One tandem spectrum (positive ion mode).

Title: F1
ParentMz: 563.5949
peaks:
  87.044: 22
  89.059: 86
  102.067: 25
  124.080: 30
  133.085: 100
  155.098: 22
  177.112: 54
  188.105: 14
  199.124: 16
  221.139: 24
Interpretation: Low-mass fragments fit 89.059 C4H9O2+, 87.044 C4H7O2+. Commonly read as 89.059 (polyethylene glycol unit), though other structures fit. No confident formula. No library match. RT = 4.2 min

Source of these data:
Species: Homo sapiens
Mass spectrometer: maXis
Study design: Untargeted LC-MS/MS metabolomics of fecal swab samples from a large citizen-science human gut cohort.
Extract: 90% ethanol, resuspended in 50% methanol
Clinical group: unhealthy (not otherwise specified)
Material: feces
Title: AmericanGut3K dataset
